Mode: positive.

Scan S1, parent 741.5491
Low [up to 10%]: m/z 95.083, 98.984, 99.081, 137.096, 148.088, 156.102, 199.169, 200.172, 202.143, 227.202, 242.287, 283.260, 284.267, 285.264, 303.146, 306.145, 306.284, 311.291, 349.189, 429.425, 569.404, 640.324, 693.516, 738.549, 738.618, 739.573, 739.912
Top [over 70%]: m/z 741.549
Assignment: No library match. No confident formula. Low-mass fragments fit 156.102 C8H14NO2+, 137.096 C9H13O+, 99.081 C6H11O+. tR 9.0 min.

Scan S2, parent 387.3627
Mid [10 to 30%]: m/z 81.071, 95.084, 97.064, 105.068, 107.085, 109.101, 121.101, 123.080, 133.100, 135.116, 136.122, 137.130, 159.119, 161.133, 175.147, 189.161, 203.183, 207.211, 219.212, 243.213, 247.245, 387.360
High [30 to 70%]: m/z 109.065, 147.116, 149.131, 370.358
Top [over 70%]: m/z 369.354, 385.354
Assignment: Ion formula C27H47O+; adduct and structure open. A better scan would help confirm this. tR 9.2 min.

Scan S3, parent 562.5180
Low [up to 10%]: m/z 82.064, 83.085 [C6H11+], 93.069 [C7H9+], 110.100, 119.084, 123.119, 125.082, 131.085 [C10H11+], 135.116, 137.135, 180.149, 209.155, 252.271, 262.255, 280.235, 283.286, 514.496 [C35H64NO+ (loss of CH4O2)], 526.507, 545.511, 560.479
Mid [10 to 30%]: m/z 81.069 [C6H9+], 95.085 [C7H11+], 109.101 [C8H13+], 265.274, 279.231 [C18H31O2+], 282.282, 544.512
Top [over 70%]: m/z 264.268 [C18H34N+]
Assignment: Probably Cer 36:3;O2, C36H67NO3, as [M+H]+. Estimated probability 0.75. tR 9.1 min.

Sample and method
Sample origin: Homo sapiens
Acquired on: maXis
This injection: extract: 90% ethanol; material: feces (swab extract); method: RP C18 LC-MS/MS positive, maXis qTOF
Title: AMG 500 antibiotics 09222016
MassIVE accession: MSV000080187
